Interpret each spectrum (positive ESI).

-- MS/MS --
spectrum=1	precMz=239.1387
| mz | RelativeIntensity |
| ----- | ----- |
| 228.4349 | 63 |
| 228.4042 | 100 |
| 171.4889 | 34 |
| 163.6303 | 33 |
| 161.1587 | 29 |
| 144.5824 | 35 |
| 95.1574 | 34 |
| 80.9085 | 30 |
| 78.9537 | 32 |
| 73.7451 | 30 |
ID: Best ion formula, uncertain: C12H19N2O3+. Some main peaks are unassigned, so the spectrum may be mixed. RT 1131 s. Energy setting: 50.

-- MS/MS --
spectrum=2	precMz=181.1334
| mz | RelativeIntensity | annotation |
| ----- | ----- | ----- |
| 153.1386 | 58 | C9H17N2+ (CO lost) |
| 87.0037 | 36 |  |
| 70.0652 | 100 | C4H8N+ (C6H9NO lost) |
| 65.0541 | 34 |  |
| 47.0321 | 29 |  |
ID: Ion C10H17N2O+, likely [M+H]+ of C10H16N2O; structure open. Estimated probability 0.76. The spectrum may be mixed. RT 1131 s. Energy setting: 50.
Possible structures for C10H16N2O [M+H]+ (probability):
  0.14 2-(3,4-dihydro-2H-pyrrol-4-yl)piperidine-1-carbaldehyde, O=CN1CCCCC1C1C=NCC1
  0.10 Smipine, O=CN1CCCCC1C1=NCCC1
  0.08 6,9-diazatricyclo[7.3.0.02,6]dodecan-7-one, O=C1CN2CCCC2C2CCCN12
  0.68 other

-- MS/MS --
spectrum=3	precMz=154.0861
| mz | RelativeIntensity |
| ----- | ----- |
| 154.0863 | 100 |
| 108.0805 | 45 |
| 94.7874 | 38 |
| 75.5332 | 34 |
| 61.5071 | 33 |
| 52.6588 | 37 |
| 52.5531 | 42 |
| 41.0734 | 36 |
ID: The ion is C8H12NO2+. A better scan would help confirm this. Some main peaks are unassigned, so the spectrum may be mixed. RT 1131 s. Energy setting: 50.

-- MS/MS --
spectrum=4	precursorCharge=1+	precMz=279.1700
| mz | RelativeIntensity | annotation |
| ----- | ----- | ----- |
| 124.7964 | 40 |  |
| 122.4128 | 36 |  |
| 120.0807 | 100 | C8H10N+ (C7H13NO3 lost) |
| 104.7535 | 41 |  |
| 86.0963 | 70 | C5H12N+ (C10H11NO3 lost) |
| 75.6561 | 43 |  |
| 70.0650 | 78 | C4H8N+ |
ID: Ion C15H23N2O3+, likely [M+H]+ of C15H22N2O3; structure open. Class: Carboxylic acids and derivatives. Estimated probability 0.99. RT 1131 s. Energy setting: 50.
Possible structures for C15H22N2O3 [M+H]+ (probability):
  0.04 H-Leu-Phe-OH, CC(C)CC(N)C(=O)NC(Cc1ccccc1)C(=O)O
  0.04 H-Ile-Phe, CCC(C)C(N)C(=O)NC(Cc1ccccc1)C(=O)O
  0.04 Phenylalanylisoleucine, CCC(C)C(NC(=O)C(N)Cc1ccccc1)C(=O)O
  0.04 H-Phe-Leu-OH, CC(C)CC(NC(=O)C(N)Cc1ccccc1)C(=O)O
  0.84 other

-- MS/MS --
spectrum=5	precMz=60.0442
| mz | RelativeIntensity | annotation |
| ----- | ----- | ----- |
| 60.0443 | 100 | C2H6NO+ precursor |
| 43.0178 | 45 | C2H3O+ (NH3 lost) |
| 42.0337 | 6 | C2H4N+ (H2O lost) |
ID: The ion is C2H6NO+. Possibly formed in the source. Estimated probability 0.99. RT 1131 s. Energy setting: 50.

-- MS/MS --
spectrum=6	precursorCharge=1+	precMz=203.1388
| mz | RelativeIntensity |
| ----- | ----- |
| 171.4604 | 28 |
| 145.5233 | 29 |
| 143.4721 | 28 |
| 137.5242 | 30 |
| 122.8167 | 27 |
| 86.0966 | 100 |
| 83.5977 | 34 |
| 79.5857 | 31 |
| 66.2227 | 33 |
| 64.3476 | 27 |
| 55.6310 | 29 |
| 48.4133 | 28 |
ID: The ion is C9H19N2O3+. A better scan would help confirm this. Some main peaks are unassigned, so the spectrum may be mixed. RT 1132 s. Energy setting: 50.

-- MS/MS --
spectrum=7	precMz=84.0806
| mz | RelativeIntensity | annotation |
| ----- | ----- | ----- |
| 84.0807 | 100 | C5H10N+ precursor |
| 81.9180 | 4 |  |
| 56.0493 | 26 | C3H6N+ (C2H4 lost) |
ID: The ion is C5H10N+. A better scan would help confirm this. Estimated probability 0.98. RT 1132 s. Energy setting: 50.
Possible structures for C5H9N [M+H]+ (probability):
  0.13 Pentanenitrile, CCCCC#N
  0.04 2-Methylbutyronitrile, CCC(C)C#N
  0.83 other

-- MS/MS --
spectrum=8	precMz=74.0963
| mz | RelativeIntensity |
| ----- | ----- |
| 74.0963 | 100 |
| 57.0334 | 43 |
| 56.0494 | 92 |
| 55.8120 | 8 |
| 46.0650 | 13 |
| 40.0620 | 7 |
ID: Best ion formula, uncertain: C4H12N+. The spectrum may be mixed. RT 1132 s. Energy setting: 50.

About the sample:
Sample origin: Escherichia coli
MS platform: Thermo Orbitrap Exploris 240
Strain: clinical isolate
Time: 4 h
Material: culture supernatant
Treatment: untreated growth control
Title: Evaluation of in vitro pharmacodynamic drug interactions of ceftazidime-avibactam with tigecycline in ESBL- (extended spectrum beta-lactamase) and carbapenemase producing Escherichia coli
